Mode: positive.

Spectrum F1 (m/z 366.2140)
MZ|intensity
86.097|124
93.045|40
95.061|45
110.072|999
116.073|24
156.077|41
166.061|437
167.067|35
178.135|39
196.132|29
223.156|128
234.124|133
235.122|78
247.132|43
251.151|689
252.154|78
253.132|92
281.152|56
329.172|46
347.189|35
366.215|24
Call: [M+H]+ of C17H27N5O4; a weak lead is CC(C)CC(N)C(=O)NC(Cc1cnc[nH]1)C(=O)N1CCCC1C(=O)O or something close to it. Observed at 60 s.
Assigned peaks: 366.215: C17H28N5O4+ precursor; 251.151: C12H19N4O2+; 234.124: C12H16N3O2+; 223.156: C11H19N4O+; 166.061: C7H8N3O2+; 156.077: C6H10N3O2+; 110.072: C5H8N3+; 95.061: C5H7N2+; 86.097: C5H12N+
Candidates for C17H27N5O4 [M+H]+, with the chance of each: CC(C)CC(N)C(=O)NC(Cc1cnc[nH]1)C(=O)N1CCCC1C(=O)O 0.39; CCC(C)C(N)C(=O)NC(Cc1cnc[nH]1)C(=O)N1CCCC1C(=O)O 0.17; not listed 0.44

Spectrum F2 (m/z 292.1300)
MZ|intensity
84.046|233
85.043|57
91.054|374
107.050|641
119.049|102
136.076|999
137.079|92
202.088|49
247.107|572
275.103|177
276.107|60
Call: Ion C14H18N3O4+, likely [M+H]+ of C14H17N3O4; structure open. Observed at 54 s.
Assigned peaks: 275.103: C14H15N2O4+ loss of NH3; 247.107: C13H15N2O3+ loss of CH3NO; 136.076: C8H10NO+; 119.049: C8H7O+; 107.050: C7H7O+; 91.054: C7H7+

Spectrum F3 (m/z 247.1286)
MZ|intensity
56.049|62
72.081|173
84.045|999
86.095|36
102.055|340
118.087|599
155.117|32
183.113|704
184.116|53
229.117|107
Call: [M+H]+ of C10H18N2O5; a weak lead is H-glu-val-oh, CC(C)C(NC(=O)C(N)CCC(=O)O)C(=O)O or something close to it. Observed at 47 s.
Assigned peaks: 183.113: C9H15N2O2+ loss of CH2O2 + H2O; 118.087: C5H12NO2+; 102.055: C4H8NO2+; 84.045: C4H6NO+; 72.081: C4H10N+; 56.049: C3H6N+
Candidates for C10H18N2O5 [M+H]+, with the chance of each: H-glu-val-oh, CC(C)C(NC(=O)C(N)CCC(=O)O)C(=O)O 0.65; gamma-glutamylvaline, CC(C)C(NC(=O)CCC(N)C(=O)O)C(=O)O 0.04; not listed 0.31

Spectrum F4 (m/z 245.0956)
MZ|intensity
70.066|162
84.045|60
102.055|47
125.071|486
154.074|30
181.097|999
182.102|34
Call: [M+H]+ of C10H16N2O3S; a weak lead is Cyclo(L-Pro-OMet), C[S+]([O-])CCC1NC(=O)C2CCCN2C1=O or something close to it. Class: Carboxylic acids and derivatives. Observed at 49 s.
Assigned peaks: 181.097: C9H13N2O2+ loss of CH4OS; 125.071: C6H9N2O+; 102.055: C4H8NO2+; 84.045: C4H6NO+; 70.066: C4H8N+
Candidates for C10H16N2O3S [M+H]+, with the chance of each: Cyclo(L-Pro-OMet), C[S+]([O-])CCC1NC(=O)C2CCCN2C1=O 0.65; not listed 0.35

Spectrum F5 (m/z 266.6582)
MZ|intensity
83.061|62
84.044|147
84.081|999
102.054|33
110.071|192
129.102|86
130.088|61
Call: No formula scored well. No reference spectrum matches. Observed at 26 s.

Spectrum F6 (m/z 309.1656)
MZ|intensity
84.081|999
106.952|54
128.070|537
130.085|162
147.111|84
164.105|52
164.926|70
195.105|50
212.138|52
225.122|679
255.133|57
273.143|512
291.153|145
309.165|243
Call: [M+H]+ of C12H24N2O7; best candidate, uncertain: fructosyl-lysine, NC(CCCCNCC(=O)C(O)C(O)C(O)CO)C(=O)O. A better scan would help confirm this. Observed at 27 s.
Assigned peaks: 309.165: C12H25N2O7+ precursor; 255.133: C12H19N2O4+ loss of 3 H2O; 130.085: C6H12NO2+; 128.070: C6H10NO2+; 84.081: C5H10N+
Candidates for C12H24N2O7 [M+H]+, with the chance of each: fructosyl-lysine, NC(CCCCNCC(=O)C(O)C(O)C(O)CO)C(=O)O 0.61; NC(CCCCNC(C=O)C(O)C(O)C(O)CO)C(=O)O 0.03; NC(CCCCNCC1(O)OCC(O)C(O)C1O)C(=O)O 0.03; NCCCCC(NCC(=O)C(O)C(O)C(O)CO)C(=O)O 0.03; not listed 0.30

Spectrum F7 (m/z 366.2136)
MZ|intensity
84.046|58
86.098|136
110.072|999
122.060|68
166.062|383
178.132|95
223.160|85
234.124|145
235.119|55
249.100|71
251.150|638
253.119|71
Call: [M+H]+ of C17H27N5O4; a weak lead is CC(C)CC(N)C(=O)NC(Cc1cnc[nH]1)C(=O)N1CCCC1C(=O)O or something close to it. Observed at 57 s.
Assigned peaks: 253.119: C12H17N2O4+; 251.150: C12H19N4O2+; 235.119: C11H15N4O2+; 234.124: C12H16N3O2+; 166.062: C9H10O3+•; 122.060: C7H8NO+; 110.072: C5H8N3+
Candidates for C17H27N5O4 [M+H]+, with the chance of each: CC(C)CC(N)C(=O)NC(Cc1cnc[nH]1)C(=O)N1CCCC1C(=O)O 0.39; CCC(C)C(N)C(=O)NC(Cc1cnc[nH]1)C(=O)N1CCCC1C(=O)O 0.17; not listed 0.44

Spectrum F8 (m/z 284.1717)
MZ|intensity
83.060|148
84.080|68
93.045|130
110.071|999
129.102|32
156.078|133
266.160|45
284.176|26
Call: [M+H]+ of C12H21N5O3; a weak lead is Histidinyl-Lysine, NCCCCC(NC(=O)C(N)Cc1c[nH]cn1)C(=O)O or something close to it. Class: Carboxylic acids and derivatives. Observed at 25 s.
Assigned peaks: 156.078: C6H10N3O2+; 110.071: C5H8N3+; 93.045: C5H5N2+; 84.080: C5H10N+; 83.060: C4H7N2+
Candidates for C12H21N5O3 [M+H]+, with the chance of each: Histidinyl-Lysine, NCCCCC(NC(=O)C(N)Cc1c[nH]cn1)C(=O)O 0.33; lysylhistidine, NCCCCC(N)C(=O)NC(Cc1cnc[nH]1)C(=O)O 0.14; not listed 0.53

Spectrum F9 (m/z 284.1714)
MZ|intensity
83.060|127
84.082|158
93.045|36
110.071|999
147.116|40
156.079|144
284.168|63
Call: [M+H]+ of C12H21N5O3; a weak lead is Histidinyl-Lysine, NCCCCC(NC(=O)C(N)Cc1c[nH]cn1)C(=O)O or something close to it. Observed at 27 s.
Assigned peaks: 110.071: C5H8N3+; 84.082: C5H10N+; 83.060: C4H7N2+
Candidates for C12H21N5O3 [M+H]+, with the chance of each: Histidinyl-Lysine, NCCCCC(NC(=O)C(N)Cc1c[nH]cn1)C(=O)O 0.33; lysylhistidine, NCCCCC(N)C(=O)NC(Cc1cnc[nH]1)C(=O)O 0.14; not listed 0.53

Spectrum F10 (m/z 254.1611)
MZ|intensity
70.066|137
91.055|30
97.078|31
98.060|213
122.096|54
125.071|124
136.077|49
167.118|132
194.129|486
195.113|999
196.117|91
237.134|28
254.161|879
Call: [M+H]+ of C11H19N5O2; a weak lead is Verpacamide A, NC(N)=NCCCC1NC(=O)C2CCCN2C1=O or something close to it. Observed at 44 s.
Assigned peaks: 254.161: C11H20N5O2+ precursor; 195.113: C10H15N2O2+ loss of CH5N3; 194.129: C10H16N3O+ loss of CH4N2O; 167.118: C9H15N2O+ loss of C2H5N3O; 136.077: C8H10NO+; 125.071: C6H9N2O+; 122.096: C8H12N+; 98.060: C5H8NO+; 70.066: C4H8N+
Candidates for C11H19N5O2 [M+H]+, with the chance of each: Verpacamide A, NC(N)=NCCCC1NC(=O)C2CCCN2C1=O 0.59; not listed 0.41

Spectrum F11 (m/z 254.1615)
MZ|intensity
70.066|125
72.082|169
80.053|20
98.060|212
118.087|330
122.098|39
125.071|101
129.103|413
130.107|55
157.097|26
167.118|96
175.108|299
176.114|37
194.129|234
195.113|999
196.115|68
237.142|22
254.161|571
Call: [M+H]+ of C11H19N5O2; a weak lead is Verpacamide A, NC(N)=NCCCC1NC(=O)C2CCCN2C1=O or something close to it. A better scan would help confirm this. Observed at 45 s.
Assigned peaks: 254.161: C11H20N5O2+ precursor; 195.113: C10H15N2O2+ loss of CH5N3; 194.129: C10H16N3O+ loss of CH4N2O; 167.118: C9H15N2O+ loss of C2H5N3O; 129.103: C6H13N2O+; 125.071: C6H9N2O+; 118.087: C5H12NO2+; 98.060: C5H8NO+; 72.082: C4H10N+; 70.066: C4H8N+
Candidates for C11H19N5O2 [M+H]+, with the chance of each: Verpacamide A, NC(N)=NCCCC1NC(=O)C2CCCN2C1=O 0.55; not listed 0.45

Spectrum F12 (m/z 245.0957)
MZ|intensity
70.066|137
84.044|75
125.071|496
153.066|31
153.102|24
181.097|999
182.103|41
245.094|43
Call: [M+H]+ of C10H16N2O3S; a weak lead is Cyclo(L-Pro-OMet), C[S+]([O-])CCC1NC(=O)C2CCCN2C1=O or something close to it. Class: Carboxylic acids and derivatives. Observed at 52 s.
Assigned peaks: 245.094: C10H17N2O3S+ precursor; 181.097: C9H13N2O2+ loss of CH4OS; 125.071: C6H9N2O+; 84.044: C4H6NO+; 70.066: C4H8N+
Candidates for C10H16N2O3S [M+H]+, with the chance of each: Cyclo(L-Pro-OMet), C[S+]([O-])CCC1NC(=O)C2CCCN2C1=O 0.61; not listed 0.39

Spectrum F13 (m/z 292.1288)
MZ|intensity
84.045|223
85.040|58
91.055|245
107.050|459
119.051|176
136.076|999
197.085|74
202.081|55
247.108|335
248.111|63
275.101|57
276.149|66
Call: Ion formula probably C14H18N3O4+. Observed at 55 s.
Assigned peaks: 247.108: C13H15N2O3+ loss of CH3NO; 136.076: C8H10NO+; 107.050: C7H7O+; 91.055: C7H7+; 85.040: C3H5N2O+; 84.045: C4H6NO+

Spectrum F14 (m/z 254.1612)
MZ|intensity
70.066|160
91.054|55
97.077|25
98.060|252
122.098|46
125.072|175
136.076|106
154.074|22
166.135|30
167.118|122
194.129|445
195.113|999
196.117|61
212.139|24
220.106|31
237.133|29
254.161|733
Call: [M+H]+ of C11H19N5O2; a weak lead is Verpacamide A, NC(N)=NCCCC1NC(=O)C2CCCN2C1=O or something close to it. Class: Carboxylic acids and derivatives. Observed at 43 s.
Assigned peaks: 254.161: C11H20N5O2+ precursor; 195.113: C10H15N2O2+ loss of CH5N3; 194.129: C10H16N3O+ loss of CH4N2O; 167.118: C9H15N2O+ loss of C2H5N3O; 136.076: C8H10NO+; 125.072: C6H9N2O+; 98.060: C5H8NO+; 91.054: C7H7+; 70.066: C4H8N+
Candidates for C11H19N5O2 [M+H]+, with the chance of each: Verpacamide A, NC(N)=NCCCC1NC(=O)C2CCCN2C1=O 0.59; not listed 0.41

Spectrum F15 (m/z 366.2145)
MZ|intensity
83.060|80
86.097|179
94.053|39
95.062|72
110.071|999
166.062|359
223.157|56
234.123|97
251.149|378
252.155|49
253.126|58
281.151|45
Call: [M+H]+ of C17H27N5O4; a weak lead is CC(C)CC(N)C(=O)NC(Cc1cnc[nH]1)C(=O)N1CCCC1C(=O)O or something close to it. Observed at 58 s.
Assigned peaks: 281.151: C14H21N2O4+ loss of C3H7N3; 251.149: C12H19N4O2+; 234.123: C12H16N3O2+; 166.062: C7H8N3O2+; 110.071: C5H8N3+; 86.097: C5H12N+; 83.060: C4H7N2+
Candidates for C17H27N5O4 [M+H]+, with the chance of each: CC(C)CC(N)C(=O)NC(Cc1cnc[nH]1)C(=O)N1CCCC1C(=O)O 0.39; CCC(C)C(N)C(=O)NC(Cc1cnc[nH]1)C(=O)N1CCCC1C(=O)O 0.17; not listed 0.44

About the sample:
Acquired on: ESI-qQTOF Impact II
Run type: medium control
Extract: ethyl acetate crude extract
Medium: TSB
Method: positive mode UPLC-MS/MS
Project: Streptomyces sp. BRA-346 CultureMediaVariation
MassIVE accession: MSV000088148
